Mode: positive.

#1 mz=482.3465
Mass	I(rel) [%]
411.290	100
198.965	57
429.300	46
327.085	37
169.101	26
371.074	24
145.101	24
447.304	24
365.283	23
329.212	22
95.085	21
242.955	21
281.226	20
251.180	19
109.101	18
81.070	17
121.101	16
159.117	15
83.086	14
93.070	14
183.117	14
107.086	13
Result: Ion C27H48NO6+, likely [M+NH4]+ of C27H44O6; structure open. Class: Steroids and steroid derivatives. A better scan would help confirm this. Estimated probability 0.84. RT = 4.9 min.
Peak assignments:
- m/z 81.070 C6H9+
- m/z 83.086 C6H11+
- m/z 93.070 C7H9+
- m/z 95.085 C7H11+
- m/z 107.086 C8H11+
- m/z 109.101 C8H13+
- m/z 121.101 C9H13+
- m/z 145.101 C11H13+
- m/z 159.117 C12H15+
- m/z 169.101 C13H13+
- m/z 183.117 C14H15+
- m/z 251.180 C19H23+
- m/z 365.283 C26H37O+
- m/z 411.290 C27H39O3+ (H9NO3 lost)
- m/z 429.300 C27H41O4+ (2 H2O + NH3 lost)

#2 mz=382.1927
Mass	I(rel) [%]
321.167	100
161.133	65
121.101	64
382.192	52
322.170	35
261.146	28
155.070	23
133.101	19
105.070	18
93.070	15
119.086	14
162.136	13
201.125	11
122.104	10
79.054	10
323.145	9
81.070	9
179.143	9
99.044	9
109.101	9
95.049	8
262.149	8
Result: Ion C18H30NaO7+, likely [M+Na]+ of C18H30O7; structure open. What was isolated is the M+1 isotope of that ion. Estimated probability 0.74. RT = 4.9 min

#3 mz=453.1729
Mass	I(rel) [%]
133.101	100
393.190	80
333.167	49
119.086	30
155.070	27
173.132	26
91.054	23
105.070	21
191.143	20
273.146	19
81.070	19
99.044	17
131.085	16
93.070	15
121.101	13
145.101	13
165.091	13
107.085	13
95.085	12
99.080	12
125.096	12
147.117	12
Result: Ion C20H30NaO10+, likely [M+Na]+ of C20H30O10; structure open. Estimated probability 0.80. RT = 5.0 min.
Structure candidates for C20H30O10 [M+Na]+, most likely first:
- CC(=O)OC(C)CC(CC(CC1CC(OC(C)=O)CC(=O)O1)OC(C)=O)OC(C)=O 21%
- CC(=O)OCC1C(COC(C)=O)C(COC(C)=O)C(COC(C)=O)C1COC(C)=O 4%
- other 75%
Peak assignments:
- m/z 81.070 C6H9+
- m/z 91.054 C7H7+
- m/z 93.070 C7H9+
- m/z 95.085 C7H11+
- m/z 99.044 C5H7O2+
- m/z 99.080 C6H11O+
- m/z 105.070 C8H9+
- m/z 107.085 C8H11+
- m/z 119.086 C9H11+
- m/z 121.101 C9H13+
- m/z 125.096 C8H13O+
- m/z 131.085 C10H11+
- m/z 133.101 C10H13+
- m/z 145.101 C11H13+
- m/z 147.117 C11H15+
- m/z 155.070 C8H11O3+
- m/z 165.091 C10H13O2+
- m/z 173.132 C13H17+
- m/z 191.143 C13H19O+
- m/z 273.146 C15H22NaO3+
- m/z 333.167 C17H26NaO5+

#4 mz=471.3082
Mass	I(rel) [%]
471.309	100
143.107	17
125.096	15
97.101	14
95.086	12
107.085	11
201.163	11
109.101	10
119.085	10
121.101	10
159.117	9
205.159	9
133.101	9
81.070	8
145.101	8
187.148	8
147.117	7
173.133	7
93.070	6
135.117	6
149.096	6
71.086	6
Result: Tentative composition C27H44NaO5+. This ion alone may not settle the call. Estimated probability 0.79. RT = 5.0 min.
Peak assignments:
- m/z 71.086 C5H11+
- m/z 81.070 C6H9+
- m/z 93.070 C7H9+
- m/z 95.086 C7H11+
- m/z 97.101 C7H13+
- m/z 107.085 C8H11+
- m/z 109.101 C8H13+
- m/z 119.085 C9H11+
- m/z 121.101 C9H13+
- m/z 125.096 C8H13O+
- m/z 133.101 C10H13+
- m/z 135.117 C10H15+
- m/z 143.107 C8H15O2+
- m/z 145.101 C11H13+
- m/z 147.117 C11H15+
- m/z 149.096 C10H13O+
- m/z 159.117 C12H15+
- m/z 173.133 C13H17+
- m/z 187.148 C14H19+
- m/z 201.163 C15H21+
- m/z 205.159 C14H21O+
- m/z 471.309 C27H44NaO5+ (precursor)

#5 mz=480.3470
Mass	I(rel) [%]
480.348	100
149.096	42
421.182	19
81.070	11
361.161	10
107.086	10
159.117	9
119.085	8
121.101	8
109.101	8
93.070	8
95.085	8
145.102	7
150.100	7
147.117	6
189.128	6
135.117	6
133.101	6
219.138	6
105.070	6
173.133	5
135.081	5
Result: Tentative composition C31H46NO3+. A better scan would help confirm this. Estimated probability 0.86. RT = 5.0 min.
Peak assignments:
- m/z 81.070 C6H9+
- m/z 93.070 C7H9+
- m/z 95.085 C7H11+
- m/z 105.070 C8H9+
- m/z 107.086 C8H11+
- m/z 109.101 C8H13+
- m/z 119.085 C9H11+
- m/z 121.101 C9H13+
- m/z 133.101 C10H13+
- m/z 135.081 C9H11O+
- m/z 135.117 C10H15+
- m/z 145.102 C11H13+
- m/z 147.117 C11H15+
- m/z 149.096 C10H13O+
- m/z 159.117 C12H15+
- m/z 173.133 C13H17+
- m/z 189.128 C13H17O+
- m/z 219.138 C14H19O2+
- m/z 480.348 C31H46NO3+ (precursor)

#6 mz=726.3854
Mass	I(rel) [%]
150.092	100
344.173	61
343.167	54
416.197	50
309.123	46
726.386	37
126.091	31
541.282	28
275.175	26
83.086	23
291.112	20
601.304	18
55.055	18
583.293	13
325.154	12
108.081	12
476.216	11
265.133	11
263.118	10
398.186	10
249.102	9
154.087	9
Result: Tentative composition C41H52N5O7+. Estimated probability 0.54. RT = 5.0 min.
Peak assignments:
- m/z 55.055 C4H7+
- m/z 83.086 C6H11+
- m/z 108.081 C7H10N+
- m/z 126.091 C7H12NO+
- m/z 150.092 C9H12NO+
- m/z 154.087 C8H12NO2+
- m/z 249.102 C16H13N2O+
- m/z 263.118 C17H15N2O+
- m/z 265.133 C17H17N2O+
- m/z 275.175 C16H23N2O2+
- m/z 291.112 C18H15N2O2+
- m/z 309.123 C18H17N2O3+
- m/z 325.154 C19H21N2O3+
- m/z 343.167 C19H23N2O4+
- m/z 398.186 C25H24N3O2+
- m/z 416.197 C25H26N3O3+
- m/z 541.282 C32H37N4O4+
- m/z 726.386 C41H52N5O7+ (precursor)

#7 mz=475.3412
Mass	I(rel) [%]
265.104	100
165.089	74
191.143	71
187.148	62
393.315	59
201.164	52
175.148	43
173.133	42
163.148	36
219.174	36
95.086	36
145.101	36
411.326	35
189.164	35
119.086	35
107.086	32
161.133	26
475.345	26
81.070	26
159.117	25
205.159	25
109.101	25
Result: Ion C29H47O5+, likely [M+H]+ of C29H46O5; structure open. Estimated probability 0.88. RT = 5.0 min.
Peak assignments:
- m/z 81.070 C6H9+
- m/z 95.086 C7H11+
- m/z 107.086 C8H11+
- m/z 109.101 C8H13+
- m/z 119.086 C9H11+
- m/z 145.101 C11H13+
- m/z 159.117 C12H15+
- m/z 161.133 C12H17+
- m/z 163.148 C12H19+
- m/z 173.133 C13H17+
- m/z 175.148 C13H19+
- m/z 187.148 C14H19+
- m/z 189.164 C14H21+
- m/z 191.143 C13H19O+
- m/z 201.164 C15H21+
- m/z 205.159 C14H21O+
- m/z 219.174 C15H23O+
- m/z 393.315 C28H41O+ (CH6O4 lost)
- m/z 411.326 C28H43O2+ (CH2O2 + H2O lost)
- m/z 475.345 C29H47O5+ (precursor)

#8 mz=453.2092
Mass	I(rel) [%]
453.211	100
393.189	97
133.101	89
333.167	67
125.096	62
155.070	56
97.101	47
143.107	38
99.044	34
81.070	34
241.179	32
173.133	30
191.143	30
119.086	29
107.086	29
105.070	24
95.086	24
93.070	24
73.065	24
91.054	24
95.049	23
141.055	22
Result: Tentative composition C21H34NaO9+. Estimated probability 0.59. RT = 5.0 min.
Peak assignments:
- m/z 73.065 C4H9O+
- m/z 81.070 C6H9+
- m/z 91.054 C7H7+
- m/z 93.070 C7H9+
- m/z 95.049 C6H7O+
- m/z 95.086 C7H11+
- m/z 97.101 C7H13+
- m/z 99.044 C5H7O2+
- m/z 105.070 C8H9+
- m/z 107.086 C8H11+
- m/z 119.086 C9H11+
- m/z 125.096 C8H13O+
- m/z 133.101 C10H13+
- m/z 141.055 C7H9O3+
- m/z 143.107 C8H15O2+
- m/z 155.070 C8H11O3+
- m/z 173.133 C13H17+
- m/z 191.143 C13H19O+
- m/z 241.179 C14H25O3+
- m/z 333.167 C17H26NaO5+
- m/z 393.189 C19H30NaO7+ (C2H4O2 lost)
- m/z 453.211 C21H34NaO9+ (precursor)

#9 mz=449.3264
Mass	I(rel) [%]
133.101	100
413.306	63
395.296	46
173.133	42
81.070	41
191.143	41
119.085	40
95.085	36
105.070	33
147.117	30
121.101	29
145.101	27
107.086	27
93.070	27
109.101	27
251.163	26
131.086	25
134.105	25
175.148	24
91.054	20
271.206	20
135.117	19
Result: Tentative composition C27H45O5+. Estimated probability 0.87. RT = 5.0 min.
Peak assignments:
- m/z 81.070 C6H9+
- m/z 91.054 C7H7+
- m/z 93.070 C7H9+
- m/z 95.085 C7H11+
- m/z 105.070 C8H9+
- m/z 107.086 C8H11+
- m/z 109.101 C8H13+
- m/z 119.085 C9H11+
- m/z 121.101 C9H13+
- m/z 131.086 C10H11+
- m/z 133.101 C10H13+
- m/z 135.117 C10H15+
- m/z 145.101 C11H13+
- m/z 147.117 C11H15+
- m/z 173.133 C13H17+
- m/z 175.148 C13H19+
- m/z 191.143 C13H19O+
- m/z 251.163 C15H23O3+
- m/z 271.206 C19H27O+
- m/z 395.296 C27H39O2+ (3 H2O lost)
- m/z 413.306 C27H41O3+ (2 H2O lost)

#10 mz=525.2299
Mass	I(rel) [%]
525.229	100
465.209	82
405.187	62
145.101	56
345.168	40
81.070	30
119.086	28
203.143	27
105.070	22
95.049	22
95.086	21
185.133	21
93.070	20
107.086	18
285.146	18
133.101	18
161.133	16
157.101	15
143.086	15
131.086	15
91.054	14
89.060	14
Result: Ion C24H38NaO11+, likely [M+Na]+ of C24H38O11; structure open. Estimated probability 0.76. RT = 5.0 min.
Peak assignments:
- m/z 81.070 C6H9+
- m/z 89.060 C4H9O2+
- m/z 91.054 C7H7+
- m/z 93.070 C7H9+
- m/z 95.049 C6H7O+
- m/z 95.086 C7H11+
- m/z 105.070 C8H9+
- m/z 107.086 C8H11+
- m/z 119.086 C9H11+
- m/z 131.086 C10H11+
- m/z 133.101 C10H13+
- m/z 143.086 C11H11+
- m/z 145.101 C11H13+
- m/z 157.101 C12H13+
- m/z 161.133 C12H17+
- m/z 185.133 C14H17+
- m/z 203.143 C14H19O+
- m/z 285.146 C16H22NaO3+
- m/z 345.168 C18H26NaO5+
- m/z 405.187 C20H30NaO7+
- m/z 465.209 C22H34NaO9+ (C2H4O2 lost)
- m/z 525.229 C24H38NaO11+ (precursor)

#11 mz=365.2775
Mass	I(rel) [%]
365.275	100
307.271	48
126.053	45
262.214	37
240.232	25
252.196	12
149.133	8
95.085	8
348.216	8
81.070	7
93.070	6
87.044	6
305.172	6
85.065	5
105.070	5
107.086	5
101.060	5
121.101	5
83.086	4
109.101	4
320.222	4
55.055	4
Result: By mass alone: 149.133 C11H17+, 121.101 C9H13+, 109.101 C8H13+, 107.086 C8H11+, 105.070 C8H9+, 101.060 C5H9O2+, 95.085 C7H11+, 93.070 C7H9+, 87.044 C4H7O2+, 85.065 C5H9O+, 83.086 C6H11+, 81.070 C6H9+, 55.055 C4H7+. No formula scored well. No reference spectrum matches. RT = 5.0 min

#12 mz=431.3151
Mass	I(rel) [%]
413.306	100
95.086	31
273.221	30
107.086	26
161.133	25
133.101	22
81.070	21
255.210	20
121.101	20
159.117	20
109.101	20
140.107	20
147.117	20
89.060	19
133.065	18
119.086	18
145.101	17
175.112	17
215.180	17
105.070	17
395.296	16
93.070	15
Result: [M+H-2H2O]+ of C27H46O6; probably CC(CCCC(CO)C(=O)O)C1CCC2C3C(O)CC4CC(O)CCC4(C)C3CC(O)C12C or a near isomer. Class: Steroids and steroid derivatives. Estimated probability 0.87. RT = 5.0 min.
Structure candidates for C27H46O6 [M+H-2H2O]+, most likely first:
- CC(CCCC(CO)C(=O)O)C1CCC2C3C(O)CC4CC(O)CCC4(C)C3CC(O)C12C 31%
- CC(CCC(O)C(C)C(=O)O)C1CCC2C3C(O)CC4CC(O)CCC4(C)C3CC(O)C12C 7%
- CC(CC(O)CC(C)C1CCC2C3C(O)CC4CC(O)CCC4(C)C3CC(O)C12C)C(=O)O 4%
- other 58%
Peak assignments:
- m/z 81.070 C6H9+
- m/z 93.070 C7H9+
- m/z 95.086 C7H11+
- m/z 105.070 C8H9+
- m/z 107.086 C8H11+
- m/z 109.101 C8H13+
- m/z 119.086 C9H11+
- m/z 121.101 C9H13+
- m/z 133.065 C9H9O+
- m/z 133.101 C10H13+
- m/z 145.101 C11H13+
- m/z 147.117 C11H15+
- m/z 159.117 C12H15+
- m/z 161.133 C12H17+
- m/z 175.112 C12H15O+
- m/z 215.180 C16H23+
- m/z 255.210 C19H27+
- m/z 273.221 C19H29O+
- m/z 395.296 C27H39O2+ (2 H2O lost)
- m/z 413.306 C27H41O3+ (H2O lost)

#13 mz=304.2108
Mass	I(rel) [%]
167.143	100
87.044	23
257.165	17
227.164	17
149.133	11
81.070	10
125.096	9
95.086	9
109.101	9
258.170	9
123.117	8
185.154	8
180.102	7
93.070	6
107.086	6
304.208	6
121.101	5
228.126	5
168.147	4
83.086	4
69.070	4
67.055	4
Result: Ion C15H30NO5+, likely [M+NH4]+ of C15H26O5; structure open. Estimated probability 0.79. RT = 5.0 min.
Peak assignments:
- m/z 81.070 C6H9+
- m/z 83.086 C6H11+
- m/z 87.044 C4H7O2+
- m/z 93.070 C7H9+
- m/z 95.086 C7H11+
- m/z 107.086 C8H11+
- m/z 109.101 C8H13+
- m/z 121.101 C9H13+
- m/z 123.117 C9H15+
- m/z 125.096 C8H13O+
- m/z 149.133 C11H17+
- m/z 167.143 C11H19O+
- m/z 185.154 C11H21O2+
- m/z 227.164 C13H23O3+ (C2H7NO2 lost)
- m/z 304.208 C15H30NO5+ (precursor)

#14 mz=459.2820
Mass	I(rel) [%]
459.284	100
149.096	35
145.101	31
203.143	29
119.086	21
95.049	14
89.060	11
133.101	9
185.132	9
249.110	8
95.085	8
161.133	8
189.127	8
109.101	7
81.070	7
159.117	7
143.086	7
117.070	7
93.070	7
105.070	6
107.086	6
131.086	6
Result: By mass alone: 161.133 C12H17+, 159.117 C12H15+, 149.096 C10H13O+, 145.101 C11H13+, 143.086 C11H11+, 133.101 C10H13+, 131.086 C10H11+, 119.086 C9H11+, 117.070 C9H9+, 109.101 C8H13+, 107.086 C8H11+, 105.070 C8H9+, 95.085 C7H11+, 95.049 C6H7O+, 93.070 C7H9+, 89.060 C4H9O2+, 81.070 C6H9+. Possible markers: 89.060 (polyethylene glycol unit). No formula scored well. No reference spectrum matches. RT = 5.1 min

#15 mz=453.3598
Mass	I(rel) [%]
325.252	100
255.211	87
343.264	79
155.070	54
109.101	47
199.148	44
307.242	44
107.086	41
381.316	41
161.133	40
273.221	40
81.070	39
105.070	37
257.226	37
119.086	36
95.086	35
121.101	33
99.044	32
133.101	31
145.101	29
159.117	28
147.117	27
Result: By mass alone: 161.133 C12H17+, 159.117 C12H15+, 155.070 C8H11O3+, 147.117 C11H15+, 145.101 C11H13+, 133.101 C10H13+, 121.101 C9H13+, 119.086 C9H11+, 109.101 C8H13+, 107.086 C8H11+, 105.070 C8H9+, 99.044 C5H7O2+, 95.086 C7H11+, 81.070 C6H9+. No formula scored well. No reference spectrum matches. RT = 5.1 min

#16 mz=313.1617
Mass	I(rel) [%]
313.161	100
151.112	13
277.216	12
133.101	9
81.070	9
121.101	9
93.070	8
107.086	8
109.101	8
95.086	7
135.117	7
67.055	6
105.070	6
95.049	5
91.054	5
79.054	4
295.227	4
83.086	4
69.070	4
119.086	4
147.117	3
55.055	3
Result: Tentative composition C14H26NaO6+. Estimated probability 0.59. RT = 5.1 min.
Peak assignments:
- m/z 55.055 C4H7+
- m/z 67.055 C5H7+
- m/z 69.070 C5H9+
- m/z 79.054 C6H7+
- m/z 81.070 C6H9+
- m/z 83.086 C6H11+
- m/z 91.054 C7H7+
- m/z 93.070 C7H9+
- m/z 95.049 C6H7O+
- m/z 95.086 C7H11+
- m/z 105.070 C8H9+
- m/z 107.086 C8H11+
- m/z 109.101 C8H13+
- m/z 119.086 C9H11+
- m/z 121.101 C9H13+
- m/z 133.101 C10H13+
- m/z 135.117 C10H15+
- m/z 147.117 C11H15+
- m/z 151.112 C10H15O+
- m/z 313.161 C14H26NaO6+ (precursor)

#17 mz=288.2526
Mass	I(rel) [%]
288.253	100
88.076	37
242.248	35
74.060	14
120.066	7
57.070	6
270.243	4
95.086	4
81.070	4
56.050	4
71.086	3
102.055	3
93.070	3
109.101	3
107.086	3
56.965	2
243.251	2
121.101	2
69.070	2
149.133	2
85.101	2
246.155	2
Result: Ion C16H34NO3+, likely [M+H]+ of C16H33NO3; structure open. Estimated probability 0.93. RT = 5.1 min.
Structure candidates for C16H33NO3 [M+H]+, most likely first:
- 2-[dodecyl(2-hydroxyethyl)amino]acetic acid, CCCCCCCCCCCCN(CCO)CC(=O)O 25%
- other 75%
Peak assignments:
- m/z 56.050 C3H6N+
- m/z 57.070 C4H9+
- m/z 69.070 C5H9+
- m/z 71.086 C5H11+
- m/z 74.060 C3H8NO+
- m/z 81.070 C6H9+
- m/z 85.101 C6H13+
- m/z 88.076 C4H10NO+
- m/z 93.070 C7H9+
- m/z 95.086 C7H11+
- m/z 102.055 C4H8NO2+
- m/z 107.086 C8H11+
- m/z 109.101 C8H13+
- m/z 120.066 C4H10NO3+
- m/z 121.101 C9H13+
- m/z 149.133 C11H17+
- m/z 242.248 C15H32NO+ (CH2O2 lost)
- m/z 270.243 C16H32NO2+ (H2O lost)
- m/z 288.253 C16H34NO3+ (precursor)

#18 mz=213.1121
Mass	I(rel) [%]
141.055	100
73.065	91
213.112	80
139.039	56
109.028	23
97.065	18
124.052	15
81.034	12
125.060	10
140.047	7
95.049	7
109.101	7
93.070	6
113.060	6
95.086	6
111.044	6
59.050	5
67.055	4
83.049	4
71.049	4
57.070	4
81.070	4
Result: Ion C11H17O4+, likely [M+H]+ of C11H16O4; structure open. Estimated probability 0.83. RT = 5.1 min.
Peak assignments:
- m/z 59.050 C3H7O+
- m/z 67.055 C5H7+
- m/z 73.065 C4H9O+
- m/z 81.034 C5H5O+
- m/z 83.049 C5H7O+
- m/z 93.070 C7H9+
- m/z 95.049 C6H7O+
- m/z 95.086 C7H11+
- m/z 97.065 C6H9O+
- m/z 109.028 C6H5O2+
- m/z 109.101 C8H13+
- m/z 111.044 C6H7O2+
- m/z 113.060 C6H9O2+
- m/z 124.052 C7H8O2+•
- m/z 125.060 C7H9O2+ (C4H8O2 lost)
- m/z 139.039 C7H7O3+ (C4H10O lost)
- m/z 141.055 C7H9O3+ (C4H8O lost)
- m/z 213.112 C11H17O4+ (precursor)

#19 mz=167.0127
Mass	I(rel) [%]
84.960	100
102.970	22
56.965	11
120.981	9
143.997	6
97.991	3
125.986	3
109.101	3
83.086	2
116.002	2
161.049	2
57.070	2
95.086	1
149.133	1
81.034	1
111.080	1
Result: Likely inorganic or metal-containing ion. Estimated probability 0.80. RT = 5.1 min

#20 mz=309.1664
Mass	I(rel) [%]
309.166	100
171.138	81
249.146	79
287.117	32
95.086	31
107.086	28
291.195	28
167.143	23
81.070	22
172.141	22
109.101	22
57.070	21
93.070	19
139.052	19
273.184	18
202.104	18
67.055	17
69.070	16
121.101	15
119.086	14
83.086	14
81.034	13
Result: Tentative composition C15H26NaO5+. A better scan would help confirm this. Estimated probability 0.68. RT = 5.1 min.
Peak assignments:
- m/z 57.070 C4H9+
- m/z 67.055 C5H7+
- m/z 69.070 C5H9+
- m/z 81.034 C5H5O+
- m/z 81.070 C6H9+
- m/z 83.086 C6H11+
- m/z 93.070 C7H9+
- m/z 95.086 C7H11+
- m/z 107.086 C8H11+
- m/z 109.101 C8H13+
- m/z 119.086 C9H11+
- m/z 121.101 C9H13+
- m/z 167.143 C11H19O+
- m/z 171.138 C10H19O2+
- m/z 249.146 C13H22NaO3+ (C2H4O2 lost)
- m/z 309.166 C15H26NaO5+ (precursor)

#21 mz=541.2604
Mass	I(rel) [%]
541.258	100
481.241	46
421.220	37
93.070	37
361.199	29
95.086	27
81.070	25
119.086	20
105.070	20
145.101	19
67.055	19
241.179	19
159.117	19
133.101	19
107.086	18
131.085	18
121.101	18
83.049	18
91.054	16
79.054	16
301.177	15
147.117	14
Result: Losses from the precursor: C2H4O2 to 481.241, C6H12O6 to 361.199. By mass alone: 159.117 C12H15+, 147.117 C11H15+, 145.101 C11H13+, 133.101 C10H13+, 131.085 C10H11+, 121.101 C9H13+, 119.086 C9H11+, 107.086 C8H11+, 105.070 C8H9+, 95.086 C7H11+, 93.070 C7H9+, 91.054 C7H7+, 83.049 C5H7O+, 81.070 C6H9+, 79.054 C6H7+, 67.055 C5H7+. Possible markers: 91.054 (benzyl or tropylium). Formula candidates: C22H41N2O13+ 0.32. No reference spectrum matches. RT = 5.1 min

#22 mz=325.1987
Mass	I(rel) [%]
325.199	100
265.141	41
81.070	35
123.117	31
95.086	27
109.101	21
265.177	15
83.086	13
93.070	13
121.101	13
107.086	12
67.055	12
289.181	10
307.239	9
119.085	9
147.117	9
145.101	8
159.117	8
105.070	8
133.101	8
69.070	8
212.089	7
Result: Ion C16H30NaO5+, likely [M+Na]+ of C16H30O5; structure open. Estimated probability 0.79. RT = 5.1 min.
Peak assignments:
- m/z 67.055 C5H7+
- m/z 69.070 C5H9+
- m/z 81.070 C6H9+
- m/z 83.086 C6H11+
- m/z 93.070 C7H9+
- m/z 95.086 C7H11+
- m/z 105.070 C8H9+
- m/z 107.086 C8H11+
- m/z 109.101 C8H13+
- m/z 119.085 C9H11+
- m/z 121.101 C9H13+
- m/z 123.117 C9H15+
- m/z 133.101 C10H13+
- m/z 145.101 C11H13+
- m/z 147.117 C11H15+
- m/z 159.117 C12H15+
- m/z 265.141 C13H22NaO4+ (C3H8O lost)
- m/z 265.177 C14H26NaO3+ (C2H4O2 lost)
- m/z 325.199 C16H30NaO5+ (precursor)

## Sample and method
Organism or sample type: Homo sapiens
Acquired on: Q Exactive
Study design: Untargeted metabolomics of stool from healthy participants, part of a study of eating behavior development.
Run details: material: stool; method: C18 RP-UHPLC, Q Exactive, positive mode; clinical group: healthy; extract: ethanol-water (9:1)
Title: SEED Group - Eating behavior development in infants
